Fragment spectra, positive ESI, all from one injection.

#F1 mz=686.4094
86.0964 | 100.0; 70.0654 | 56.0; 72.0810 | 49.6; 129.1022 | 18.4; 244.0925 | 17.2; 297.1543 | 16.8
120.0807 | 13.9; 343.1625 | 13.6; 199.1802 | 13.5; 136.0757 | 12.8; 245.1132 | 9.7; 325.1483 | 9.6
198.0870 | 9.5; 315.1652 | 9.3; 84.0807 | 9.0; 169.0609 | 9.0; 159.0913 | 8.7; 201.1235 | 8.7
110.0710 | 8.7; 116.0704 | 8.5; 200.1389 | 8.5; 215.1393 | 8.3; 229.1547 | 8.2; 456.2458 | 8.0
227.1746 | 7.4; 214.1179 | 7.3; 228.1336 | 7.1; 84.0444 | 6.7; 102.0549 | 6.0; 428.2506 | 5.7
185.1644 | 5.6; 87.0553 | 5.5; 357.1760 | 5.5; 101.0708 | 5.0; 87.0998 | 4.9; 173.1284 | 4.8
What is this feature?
Small ions: 159.0913 C10H11N2+, 116.0704 C5H10NO2+, 102.0549 C4H8NO2+, 101.0708 C4H9N2O+, 87.0553 C3H7N2O+, 86.0964 C5H12N+, 84.0807 C5H10N+, 84.0444 C4H6NO+, 72.0810 C4H10N+, 70.0654 C4H8N+. Formula: undetermined. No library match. Retention time: 2.8 min.

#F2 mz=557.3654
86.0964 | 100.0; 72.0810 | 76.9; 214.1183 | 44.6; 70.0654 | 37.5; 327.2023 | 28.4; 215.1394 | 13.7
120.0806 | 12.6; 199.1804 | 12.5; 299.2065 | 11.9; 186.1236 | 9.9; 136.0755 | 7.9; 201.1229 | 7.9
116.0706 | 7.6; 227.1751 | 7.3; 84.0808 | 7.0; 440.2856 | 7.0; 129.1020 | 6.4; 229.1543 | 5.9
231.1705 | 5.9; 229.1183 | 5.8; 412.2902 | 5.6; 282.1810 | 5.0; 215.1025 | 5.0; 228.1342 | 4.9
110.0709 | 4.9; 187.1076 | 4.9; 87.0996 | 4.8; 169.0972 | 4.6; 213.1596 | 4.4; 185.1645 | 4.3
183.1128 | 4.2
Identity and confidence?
Tentative composition C26H49N6O7+. This ion alone may not settle the call. Retention time: 2.8 min.
Assigned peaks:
  440.2856 C21H38N5O5+
  412.2902 C20H38N5O4+
  327.2023 C15H27N4O4+
  299.2065 C14H27N4O3+
  282.1810 C14H24N3O3+
  231.1705 C11H23N2O3+
  229.1543 C11H21N2O3+
  228.1342 C10H18N3O3+
  227.1751 C12H23N2O2+
  215.1394 C10H19N2O3+
  214.1183 C9H16N3O3+
  213.1596 C11H21N2O2+
  201.1229 C9H17N2O3+
  199.1804 C11H23N2O+
  187.1076 C8H15N2O3+
  186.1236 C8H16N3O2+
  185.1645 C10H21N2O+
  183.1128 C9H15N2O2+
  169.0972 C8H13N2O2+
  136.0755 C8H10NO+
  129.1020 C6H13N2O+
  116.0706 C5H10NO2+
  110.0709 C5H8N3+
  86.0964 C5H12N+
  84.0808 C5H10N+
  72.0810 C4H10N+
  70.0654 C4H8N+

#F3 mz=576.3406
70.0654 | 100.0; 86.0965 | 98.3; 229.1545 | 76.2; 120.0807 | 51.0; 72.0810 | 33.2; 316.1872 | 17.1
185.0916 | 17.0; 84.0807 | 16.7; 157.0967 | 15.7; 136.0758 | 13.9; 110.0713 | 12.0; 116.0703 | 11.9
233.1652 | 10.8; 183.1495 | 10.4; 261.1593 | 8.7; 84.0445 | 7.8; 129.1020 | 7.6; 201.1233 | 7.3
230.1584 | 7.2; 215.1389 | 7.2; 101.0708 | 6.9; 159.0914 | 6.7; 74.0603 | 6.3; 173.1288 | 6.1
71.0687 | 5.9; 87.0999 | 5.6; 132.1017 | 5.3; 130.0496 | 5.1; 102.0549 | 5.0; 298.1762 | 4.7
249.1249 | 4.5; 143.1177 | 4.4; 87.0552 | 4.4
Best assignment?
[M+H]+ of C29H45N5O7; a weak lead is CCC(C)C(NC(=O)C(CO)NC(=O)C1CCCN1C(=O)C(CC(C)C)NC(=O)C(N)Cc1ccccc1)C(=O)O or something close to it. Class: Polypeptides. Retention time: 2.8 min.
Assigned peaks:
  316.1872 C14H26N3O5+
  298.1762 C14H24N3O4+
  261.1593 C15H21N2O2+
  233.1652 C14H21N2O+
  229.1545 C11H21N2O3+
  215.1389 C10H19N2O3+
  201.1233 C9H17N2O3+
  185.0916 C8H13N2O3+
  183.1495 C10H19N2O+
  173.1288 C8H17N2O2+
  159.0914 C10H11N2+
  157.0967 C7H13N2O2+
  143.1177 C7H15N2O+
  136.0758 C8H10NO+
  132.1017 C6H14NO2+
  130.0496 C5H8NO3+
  129.1020 C6H13N2O+
  116.0703 C5H10NO2+
  110.0713 C5H8N3+
  102.0549 C4H8NO2+
  101.0708 C4H9N2O+
  87.0552 C3H7N2O+
  86.0965 C5H12N+
  84.0807 C5H10N+
  84.0445 C4H6NO+
  74.0603 C3H8NO+
  72.0810 C4H10N+
  70.0654 C4H8N+

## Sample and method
Species: Mus musculus
Mass spectrometer: Q Exactive
Method: C18 UHPLC, Q Exactive, positive mode
Strain: C57BL/6N
Material: feces
Data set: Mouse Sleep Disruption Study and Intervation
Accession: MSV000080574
